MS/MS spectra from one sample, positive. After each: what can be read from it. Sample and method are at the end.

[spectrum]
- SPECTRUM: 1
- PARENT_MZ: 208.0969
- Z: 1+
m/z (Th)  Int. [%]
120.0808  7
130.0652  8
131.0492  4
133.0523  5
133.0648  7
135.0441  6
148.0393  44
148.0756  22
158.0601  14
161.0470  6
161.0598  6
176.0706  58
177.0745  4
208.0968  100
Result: C11H14NO3+; most likely C11H13NO3 as [M+H]+. No structure assigned. Retention 2.3 min.
Peaks: m/z 120.0808 C8H10N+ loss of C3H4O3 | m/z 130.0652 C9H8N+ loss of C2H6O3 | m/z 131.0492 C9H7O+ loss of C2H7NO2 | m/z 133.0648 C9H9O+ loss of C2H5NO2 | m/z 135.0441 C8H7O2+ loss of C3H7NO | m/z 148.0393 C8H6NO2+ loss of C3H8O | m/z 148.0756 C9H10NO+ loss of C2H4O2 | m/z 158.0601 C10H8NO+ loss of CH6O2 | m/z 161.0470 C9H7NO2+• | m/z 161.0598 C10H9O2+ loss of CH5NO | m/z 176.0706 C10H10NO2+ loss of CH4O | m/z 208.0968 C11H14NO3+ (precursor)

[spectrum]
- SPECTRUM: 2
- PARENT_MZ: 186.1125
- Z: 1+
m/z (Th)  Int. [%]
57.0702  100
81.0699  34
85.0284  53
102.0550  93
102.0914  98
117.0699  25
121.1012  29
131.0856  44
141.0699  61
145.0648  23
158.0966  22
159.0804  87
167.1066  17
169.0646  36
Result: C9H16NO3+; most likely C9H15NO3 as [M+H]+. No structure assigned. Retention 2.3 min.
Peaks: m/z 57.0702 C4H9+ | m/z 81.0699 C6H9+ | m/z 85.0284 C4H5O2+ | m/z 102.0550 C4H8NO2+ loss of C5H8O | m/z 102.0914 C5H12NO+ loss of C4H4O2

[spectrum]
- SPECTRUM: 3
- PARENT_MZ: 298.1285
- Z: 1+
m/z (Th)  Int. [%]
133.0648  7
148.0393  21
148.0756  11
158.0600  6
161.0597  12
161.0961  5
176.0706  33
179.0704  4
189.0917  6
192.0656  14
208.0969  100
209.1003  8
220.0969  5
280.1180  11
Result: Tentatively Triticone E, CCC=C1C=CC(=O)C(O)C12C(=O)N(OC)C(C)(O)C2O (C14H19NO6, [M+H]+). Retention 2.3 min.
Possible structures for C14H19NO6 [M+H]+ (probability): Triticone E, CCC=C1C=CC(=O)C(O)C12C(=O)N(OC)C(C)(O)C2O (53%) | none of these (47%)
Peaks: m/z 133.0648 C9H9O+ | m/z 148.0393 C8H6NO2+ | m/z 148.0756 C9H10NO+ | m/z 158.0600 C10H8NO+ | m/z 161.0597 C10H9O2+ | m/z 161.0961 C11H13O+ | m/z 176.0706 C10H10NO2+ | m/z 179.0704 C10H11O3+ | m/z 189.0917 C12H13O2+ | m/z 192.0656 C10H10NO3+ | m/z 208.0969 C11H14NO3+ loss of C3H6O3 | m/z 220.0969 C12H14NO3+ loss of C2H6O3 | m/z 280.1180 C14H18NO5+ loss of H2O

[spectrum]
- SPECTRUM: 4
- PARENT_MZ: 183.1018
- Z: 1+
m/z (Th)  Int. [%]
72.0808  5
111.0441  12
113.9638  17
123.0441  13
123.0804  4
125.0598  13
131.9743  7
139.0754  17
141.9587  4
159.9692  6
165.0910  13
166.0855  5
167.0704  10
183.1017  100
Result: C10H15O3+; most likely C10H14O3 as [M+H]+. No structure assigned. Retention 2.4 min.
Possible structures for C10H14O3 [M+H]+ (probability): Ramulosin, CC1CC2CCCC(O)=C2C(=O)O1 (10%) | none of these (90%)
Peaks: m/z 111.0441 C6H7O2+ loss of C4H8O | m/z 123.0441 C7H7O2+ loss of C3H8O | m/z 123.0804 C8H11O+ loss of C2H4O2 | m/z 125.0598 C7H9O2+ loss of C3H6O | m/z 139.0754 C8H11O2+ loss of C2H4O | m/z 165.0910 C10H13O2+ loss of H2O | m/z 167.0704 C9H11O3+ loss of CH4 | m/z 183.1017 C10H15O3+ (precursor)

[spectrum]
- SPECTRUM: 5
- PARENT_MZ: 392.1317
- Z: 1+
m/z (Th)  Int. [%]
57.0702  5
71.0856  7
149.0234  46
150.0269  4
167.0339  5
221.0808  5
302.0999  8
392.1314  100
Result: Ion formula probably C17H23NNaO8+. This ion alone may not settle the call. Retention 2.4 min.
Peaks: m/z 57.0702 C4H9+ | m/z 71.0856 C5H11+ | m/z 149.0234 C8H5O3+ | m/z 167.0339 C8H7O4+ | m/z 221.0808 C12H13O4+ | m/z 302.0999 C14H17NNaO5+ loss of C3H6O3 | m/z 392.1314 C17H23NNaO8+ (precursor)

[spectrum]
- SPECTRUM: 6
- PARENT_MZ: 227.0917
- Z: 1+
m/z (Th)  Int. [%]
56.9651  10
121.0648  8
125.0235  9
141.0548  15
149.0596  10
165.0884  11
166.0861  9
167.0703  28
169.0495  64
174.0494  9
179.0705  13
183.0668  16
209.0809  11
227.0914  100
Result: C11H15O5+; most likely C11H14O5 as [M+H]+. No structure assigned. Retention 2.4 min.
Peaks: m/z 121.0648 C8H9O+ | m/z 125.0235 C6H5O3+ | m/z 141.0548 C7H9O3+ loss of C4H6O2 | m/z 149.0596 C9H9O2+ loss of C2H6O3 | m/z 167.0703 C9H11O3+ loss of C2H4O2 | m/z 169.0495 C8H9O4+ loss of C3H6O | m/z 179.0705 C10H11O3+ loss of CH4O2 | m/z 209.0809 C11H13O4+ loss of H2O | m/z 227.0914 C11H15O5+ (precursor)

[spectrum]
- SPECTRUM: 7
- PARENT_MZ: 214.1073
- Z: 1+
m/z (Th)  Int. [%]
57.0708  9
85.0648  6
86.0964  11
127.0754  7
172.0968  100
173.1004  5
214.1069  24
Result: C10H16NO4+; most likely C10H15NO4 as [M+H]+. No structure assigned. Retention 2.5 min.
Peaks: m/z 57.0708 C4H9+ | m/z 85.0648 C5H9O+ | m/z 86.0964 C5H12N+ | m/z 127.0754 C7H11O2+ loss of C3H5NO2 | m/z 172.0968 C8H14NO3+ loss of C2H2O | m/z 214.1069 C10H16NO4+ (precursor)

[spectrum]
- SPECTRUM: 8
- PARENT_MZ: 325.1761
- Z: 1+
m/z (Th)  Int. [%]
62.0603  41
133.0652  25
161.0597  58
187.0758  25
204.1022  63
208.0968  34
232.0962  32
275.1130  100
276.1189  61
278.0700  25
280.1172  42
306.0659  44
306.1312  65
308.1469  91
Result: Probably not a sample metabolite as such: calcium adduct ion, CaC10H29N4O5+. Retention 2.5 min.

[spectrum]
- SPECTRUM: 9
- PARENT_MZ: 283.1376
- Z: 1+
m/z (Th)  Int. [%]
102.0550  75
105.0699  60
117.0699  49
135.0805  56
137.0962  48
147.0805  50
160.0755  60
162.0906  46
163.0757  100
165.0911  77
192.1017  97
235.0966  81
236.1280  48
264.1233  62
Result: Low-mass fragments fit 165.0911 C10H13O2+, 137.0962 C9H13O+, 135.0805 C9H11O+, 117.0699 C9H9+, 105.0699 C8H9+, 102.0550 C4H8NO2+. Retention 2.5 min.

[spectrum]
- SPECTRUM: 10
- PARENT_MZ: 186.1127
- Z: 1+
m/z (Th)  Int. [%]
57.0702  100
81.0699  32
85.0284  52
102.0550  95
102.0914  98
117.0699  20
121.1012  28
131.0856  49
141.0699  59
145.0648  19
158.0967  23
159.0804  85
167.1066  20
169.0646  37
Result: C9H16NO3+; most likely C9H15NO3 as [M+H]+. No structure assigned. Retention 2.5 min.
Possible structures for C9H15NO3 [M+H]+ (probability): CC(=O)CC(=O)NC(=O)CC(C)C (in silico) (7%) | 2-methyl-N-(3-oxobutanoyl)butanamide, CCC(C)C(=O)NC(=O)CC(C)=O (6%) | N-(3-oxobutanoyl)pentanamide, CCCCC(=O)NC(=O)CC(C)=O (4%) | none of these (83%)
Peaks: m/z 57.0702 C4H9+ | m/z 81.0699 C6H9+ | m/z 85.0284 C4H5O2+ | m/z 102.0550 C4H8NO2+ loss of C5H8O | m/z 102.0914 C5H12NO+ loss of C4H4O2

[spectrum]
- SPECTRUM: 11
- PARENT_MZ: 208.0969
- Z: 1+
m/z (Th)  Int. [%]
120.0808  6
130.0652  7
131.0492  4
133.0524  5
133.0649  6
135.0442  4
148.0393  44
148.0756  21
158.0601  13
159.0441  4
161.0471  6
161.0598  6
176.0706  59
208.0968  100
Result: C11H14NO3+; most likely C11H13NO3 as [M+H]+. No structure assigned. Retention 2.5 min.
Peaks: m/z 120.0808 C8H10N+ loss of C3H4O3 | m/z 130.0652 C9H8N+ loss of C2H6O3 | m/z 131.0492 C9H7O+ loss of C2H7NO2 | m/z 133.0649 C9H9O+ loss of C2H5NO2 | m/z 135.0442 C8H7O2+ loss of C3H7NO | m/z 148.0393 C8H6NO2+ loss of C3H8O | m/z 148.0756 C9H10NO+ loss of C2H4O2 | m/z 158.0601 C10H8NO+ loss of CH6O2 | m/z 159.0441 C10H7O2+ loss of CH7NO | m/z 161.0598 C10H9O2+ loss of CH5NO | m/z 176.0706 C10H10NO2+ loss of CH4O | m/z 208.0968 C11H14NO3+ (precursor)

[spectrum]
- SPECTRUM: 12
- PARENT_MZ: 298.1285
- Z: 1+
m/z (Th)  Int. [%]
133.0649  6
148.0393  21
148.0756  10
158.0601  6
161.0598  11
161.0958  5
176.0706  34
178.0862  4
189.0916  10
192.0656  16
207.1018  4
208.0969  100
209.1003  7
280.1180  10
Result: Tentatively Triticone E, CCC=C1C=CC(=O)C(O)C12C(=O)N(OC)C(C)(O)C2O (C14H19NO6, [M+H]+). Retention 2.5 min.
Possible structures for C14H19NO6 [M+H]+ (probability): Triticone E, CCC=C1C=CC(=O)C(O)C12C(=O)N(OC)C(C)(O)C2O (53%) | none of these (47%)
Peaks: m/z 133.0649 C9H9O+ | m/z 148.0393 C8H6NO2+ | m/z 148.0756 C9H10NO+ | m/z 158.0601 C10H8NO+ | m/z 161.0598 C10H9O2+ | m/z 161.0958 C11H13O+ | m/z 176.0706 C10H10NO2+ | m/z 178.0862 C10H12NO2+ | m/z 189.0916 C12H13O2+ | m/z 192.0656 C10H10NO3+ | m/z 207.1018 C12H15O3+ loss of C2H5NO3 | m/z 208.0969 C11H14NO3+ loss of C3H6O3 | m/z 280.1180 C14H18NO5+ loss of H2O

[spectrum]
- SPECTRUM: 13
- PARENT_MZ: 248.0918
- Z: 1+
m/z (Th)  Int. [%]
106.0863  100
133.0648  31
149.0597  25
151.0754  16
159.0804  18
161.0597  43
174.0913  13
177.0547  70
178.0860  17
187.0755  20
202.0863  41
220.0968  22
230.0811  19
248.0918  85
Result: Ion formula C13H14NO4+; adduct and structure open. Retention 2.5 min.
Peaks: m/z 133.0648 C9H9O+ | m/z 149.0597 C9H9O2+ loss of C4H5NO2 | m/z 151.0754 C9H11O2+ loss of C4H3NO2 | m/z 159.0804 C11H11O+ loss of C2H3NO3 | m/z 161.0597 C10H9O2+ loss of C3H5NO2 | m/z 174.0913 C11H12NO+ loss of C2H2O3 | m/z 177.0547 C10H9O3+ loss of C3H5NO | m/z 178.0860 C10H12NO2+ loss of C3H2O2 | m/z 187.0755 C12H11O2+ loss of CH3NO2 | m/z 202.0863 C12H12NO2+ loss of CH2O2 | m/z 220.0968 C12H14NO3+ loss of CO | m/z 230.0811 C13H12NO3+ loss of H2O | m/z 248.0918 C13H14NO4+ (precursor)

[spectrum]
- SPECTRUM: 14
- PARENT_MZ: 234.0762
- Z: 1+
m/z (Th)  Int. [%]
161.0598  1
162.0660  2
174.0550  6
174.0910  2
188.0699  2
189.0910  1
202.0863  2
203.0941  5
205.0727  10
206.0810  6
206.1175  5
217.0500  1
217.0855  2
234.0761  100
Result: Ion formula probably C12H12NO4+. Retention 2.6 min.
Peaks: m/z 161.0598 C10H9O2+ loss of C2H3NO2 | m/z 174.0550 C10H8NO2+ loss of C2H4O2 | m/z 188.0699 C11H10NO2+ loss of CH2O2 | m/z 205.0727 C11H11NO3+• | m/z 206.0810 C11H12NO3+ loss of CO | m/z 217.0500 C12H9O4+ loss of NH3 | m/z 234.0761 C12H12NO4+ (precursor)

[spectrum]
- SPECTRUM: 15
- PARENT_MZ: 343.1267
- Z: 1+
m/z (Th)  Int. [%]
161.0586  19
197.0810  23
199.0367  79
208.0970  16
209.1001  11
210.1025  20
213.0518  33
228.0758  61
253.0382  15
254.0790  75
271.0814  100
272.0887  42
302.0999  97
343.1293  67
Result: Unknown. Retention 2.6 min.

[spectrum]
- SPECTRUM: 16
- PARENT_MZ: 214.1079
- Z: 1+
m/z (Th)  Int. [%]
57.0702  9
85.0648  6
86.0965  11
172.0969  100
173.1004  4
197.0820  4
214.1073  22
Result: C10H16NO4+; most likely C10H15NO4 as [M+H]+. No structure assigned. Retention 2.7 min.
Peaks: m/z 57.0702 C4H9+ | m/z 85.0648 C5H9O+ | m/z 86.0965 C5H12N+ | m/z 172.0969 C8H14NO3+ loss of C2H2O | m/z 214.1073 C10H16NO4+ (precursor)

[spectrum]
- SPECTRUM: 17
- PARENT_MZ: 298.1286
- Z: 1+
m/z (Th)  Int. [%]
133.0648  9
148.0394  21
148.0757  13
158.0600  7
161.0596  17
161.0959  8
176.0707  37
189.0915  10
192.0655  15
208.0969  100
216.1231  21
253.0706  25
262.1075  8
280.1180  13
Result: Tentatively Triticone E, CCC=C1C=CC(=O)C(O)C12C(=O)N(OC)C(C)(O)C2O (C14H19NO6, [M+H]+). Retention 2.7 min.
Possible structures for C14H19NO6 [M+H]+ (probability): Triticone E, CCC=C1C=CC(=O)C(O)C12C(=O)N(OC)C(C)(O)C2O (52%) | none of these (48%)
Peaks: m/z 133.0648 C9H9O+ | m/z 148.0394 C8H6NO2+ | m/z 148.0757 C9H10NO+ | m/z 158.0600 C10H8NO+ | m/z 161.0596 C10H9O2+ | m/z 161.0959 C11H13O+ | m/z 176.0707 C10H10NO2+ | m/z 189.0915 C12H13O2+ | m/z 192.0655 C10H10NO3+ | m/z 208.0969 C11H14NO3+ loss of C3H6O3 | m/z 216.1231 C10H18NO4+ loss of C4H2O2 | m/z 253.0706 C12H13O6+ loss of C2H7N | m/z 262.1075 C14H16NO4+ loss of 2 H2O | m/z 280.1180 C14H18NO5+ loss of H2O

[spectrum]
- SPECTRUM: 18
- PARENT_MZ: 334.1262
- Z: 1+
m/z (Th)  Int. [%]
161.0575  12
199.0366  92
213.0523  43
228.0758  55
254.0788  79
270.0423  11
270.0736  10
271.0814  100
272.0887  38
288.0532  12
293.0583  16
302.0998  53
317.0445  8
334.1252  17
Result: Likely Spirostaphylotrichin X, CCC=C1C=CC(=O)C(O)C12C(=O)N(OC)C(C)(OC)C2O (C15H21NO6, [M+Na]+). Retention 2.7 min.
Possible structures for C15H21NO6 [M+Na]+ (probability): Spirostaphylotrichin X, CCC=C1C=CC(=O)C(O)C12C(=O)N(OC)C(C)(OC)C2O (71%) | none of these (29%)
Peaks: m/z 161.0575 C8H10NaO2+ | m/z 199.0366 C10H8NaO3+ | m/z 213.0523 C11H10NaO3+ | m/z 228.0758 C12H13NaO3+• | m/z 272.0887 C13H15NNaO4+ loss of C2H6O2 | m/z 302.0998 C14H17NNaO5+ loss of CH4O | m/z 334.1252 C15H21NNaO6+ (precursor)

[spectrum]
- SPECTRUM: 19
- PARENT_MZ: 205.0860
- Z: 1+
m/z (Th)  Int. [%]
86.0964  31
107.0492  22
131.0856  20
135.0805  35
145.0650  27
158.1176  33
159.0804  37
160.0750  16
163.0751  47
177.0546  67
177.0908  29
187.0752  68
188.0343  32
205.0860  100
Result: Losses from the precursor: H2O to 187.0752, C2H4 to 177.0546, C2H2O to 163.0751, CH2O2 to 159.0804. Low-mass fragments fit 158.1176 C8H16NO2+, 135.0805 C9H11O+, 131.0856 C10H11+, 107.0492 C7H7O+, 86.0964 C5H12N+. Commonly read as 86.0964 (leucine or isoleucine immonium), though other structures fit. Retention 2.8 min.

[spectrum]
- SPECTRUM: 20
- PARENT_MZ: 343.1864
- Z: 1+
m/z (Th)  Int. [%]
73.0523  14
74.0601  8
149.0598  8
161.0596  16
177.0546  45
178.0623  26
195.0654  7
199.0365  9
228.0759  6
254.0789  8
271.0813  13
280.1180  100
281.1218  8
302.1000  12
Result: Probably not a sample metabolite as such: calcium adduct ion, CaC10H31N4O6+. Retention 2.8 min.

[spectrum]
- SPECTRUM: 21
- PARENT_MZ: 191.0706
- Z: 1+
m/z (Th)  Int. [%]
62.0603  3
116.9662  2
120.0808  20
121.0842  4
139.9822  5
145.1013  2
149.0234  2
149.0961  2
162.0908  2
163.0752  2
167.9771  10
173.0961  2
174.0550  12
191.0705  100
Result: Low-mass fragments fit 62.0603 C2H8NO+. Retention 2.8 min.

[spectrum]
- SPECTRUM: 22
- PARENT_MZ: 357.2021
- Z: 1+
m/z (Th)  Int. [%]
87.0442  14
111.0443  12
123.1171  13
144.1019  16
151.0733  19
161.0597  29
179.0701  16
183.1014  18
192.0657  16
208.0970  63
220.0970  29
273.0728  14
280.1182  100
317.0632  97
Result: Ion formula probably C17H29N2O6+. Retention 2.9 min.
Peaks: m/z 87.0442 C4H7O2+ | m/z 111.0443 C6H7O2+ | m/z 123.1171 C9H15+ | m/z 144.1019 C7H14NO2+ | m/z 161.0597 C10H9O2+ | m/z 179.0701 C10H11O3+ | m/z 183.1014 C10H15O3+ | m/z 192.0657 C10H10NO3+ | m/z 208.0970 C11H14NO3+ | m/z 280.1182 C14H18NO5+ loss of C3H11NO

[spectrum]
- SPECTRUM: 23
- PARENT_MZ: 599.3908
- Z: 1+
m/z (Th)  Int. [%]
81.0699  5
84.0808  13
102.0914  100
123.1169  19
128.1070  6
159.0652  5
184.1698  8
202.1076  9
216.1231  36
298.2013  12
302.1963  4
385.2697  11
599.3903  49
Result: Low-mass fragments fit 159.0652 C7H11O4+, 128.1070 C7H14NO+, 123.1169 C9H15+, 102.0914 C5H12NO+, 84.0808 C5H10N+. Formula candidates: C31H55N2O9+ 0.34. Retention 2.9 min.

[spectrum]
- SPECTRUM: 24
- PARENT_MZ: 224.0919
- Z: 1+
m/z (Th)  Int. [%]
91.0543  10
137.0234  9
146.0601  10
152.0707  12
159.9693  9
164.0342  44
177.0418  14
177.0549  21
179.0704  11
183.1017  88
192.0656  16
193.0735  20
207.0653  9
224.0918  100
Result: Ion formula probably C11H14NO4+. Retention 2.9 min.
Peaks: m/z 91.0543 C7H7+ | m/z 137.0234 C7H5O3+ loss of C4H9NO | m/z 146.0601 C9H8NO+ loss of C2H6O3 | m/z 152.0707 C8H10NO2+ loss of C3H4O2 | m/z 164.0342 C8H6NO3+ loss of C3H8O | m/z 177.0418 C9H7NO3+• | m/z 177.0549 C10H9O3+ loss of CH5NO | m/z 179.0704 C10H11O3+ loss of CH3NO | m/z 192.0656 C10H10NO3+ loss of CH4O | m/z 193.0735 C10H11NO3+• | m/z 207.0653 C11H11O4+ loss of NH3 | m/z 224.0918 C11H14NO4+ (precursor)

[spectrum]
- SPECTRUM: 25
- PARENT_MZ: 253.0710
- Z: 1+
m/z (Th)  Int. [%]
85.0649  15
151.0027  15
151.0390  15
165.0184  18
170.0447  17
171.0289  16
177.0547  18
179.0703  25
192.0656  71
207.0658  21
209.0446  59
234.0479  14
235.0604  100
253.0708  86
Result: Ion formula probably C12H13O6+. Retention 2.9 min.
Possible structures for C12H12O6 [M+H]+ (probability): Peniisocoumarin G, CC(O)Cc1cc2c(O)c(O)cc(O)c2c(=O)o1 (14%) | 2,4,6-trimethoxybenzene-1,3,5-tricarbaldehyde, COc1c(C=O)c(OC)c(C=O)c(OC)c1C=O (10%) | none of these (76%)
Peaks: m/z 85.0649 C5H9O+ | m/z 151.0390 C8H7O3+ | m/z 165.0184 C8H5O4+ loss of C4H8O2 | m/z 171.0289 C7H7O5+ loss of C5H6O | m/z 177.0547 C10H9O3+ loss of C2H4O3 | m/z 179.0703 C10H11O3+ loss of C2H2O3 | m/z 207.0658 C11H11O4+ loss of CH2O2 | m/z 209.0446 C10H9O5+ loss of C2H4O | m/z 235.0604 C12H11O5+ loss of H2O | m/z 253.0708 C12H13O6+ (precursor)

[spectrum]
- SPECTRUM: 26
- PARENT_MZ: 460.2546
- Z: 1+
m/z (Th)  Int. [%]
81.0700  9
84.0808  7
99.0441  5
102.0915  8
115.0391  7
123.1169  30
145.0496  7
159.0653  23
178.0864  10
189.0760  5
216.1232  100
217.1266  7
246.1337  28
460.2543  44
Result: Ion formula probably C22H38NO9+. Retention 3.0 min.
Peaks: m/z 81.0700 C6H9+ | m/z 84.0808 C5H10N+ | m/z 99.0441 C5H7O2+ | m/z 102.0915 C5H12NO+ | m/z 115.0391 C5H7O3+ | m/z 123.1169 C9H15+ | m/z 145.0496 C6H9O4+ | m/z 159.0653 C7H11O4+ | m/z 178.0864 C10H12NO2+ | m/z 189.0760 C8H13O5+ | m/z 216.1232 C10H18NO4+ | m/z 246.1337 C11H20NO5+ | m/z 460.2543 C22H38NO9+ (precursor)

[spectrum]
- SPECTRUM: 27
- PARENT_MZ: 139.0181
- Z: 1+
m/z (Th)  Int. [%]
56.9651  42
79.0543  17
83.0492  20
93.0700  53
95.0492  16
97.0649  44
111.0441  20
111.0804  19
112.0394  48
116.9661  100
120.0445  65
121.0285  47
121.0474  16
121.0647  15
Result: Unassigned. Retention 3.0 min.

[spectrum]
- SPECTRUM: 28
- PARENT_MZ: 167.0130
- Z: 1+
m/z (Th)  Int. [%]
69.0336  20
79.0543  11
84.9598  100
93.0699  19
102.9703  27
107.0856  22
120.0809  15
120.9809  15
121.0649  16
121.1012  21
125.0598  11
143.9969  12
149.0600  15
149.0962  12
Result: Probably not a sample metabolite as such: calcium adduct ion, CaC5H7N2O2+. This scan alone may not settle the call. Retention 3.0 min.

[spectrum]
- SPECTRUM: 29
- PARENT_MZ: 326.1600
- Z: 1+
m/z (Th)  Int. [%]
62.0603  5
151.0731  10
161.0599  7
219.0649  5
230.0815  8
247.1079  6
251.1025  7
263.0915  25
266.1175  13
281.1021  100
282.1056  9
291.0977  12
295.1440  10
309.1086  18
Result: Ion formula C16H24NO6+; adduct and structure open. This scan alone may not settle the call. Retention 3.0 min.
Peaks: m/z 62.0603 C2H8NO+ | m/z 161.0599 C10H9O2+ | m/z 230.0815 C13H12NO3+ loss of C3H12O3 | m/z 263.0915 C14H15O5+ loss of C2H9NO | m/z 281.1021 C14H17O6+ loss of C2H7N

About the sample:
Organism or sample type: Alternaria
Instrument: Q Exactive
Time: 3 weeks
Material: fungal culture extract
Method: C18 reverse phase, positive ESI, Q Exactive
Extract: ethyl acetate
Data set: Chemical and Genetic Fungal Diversity
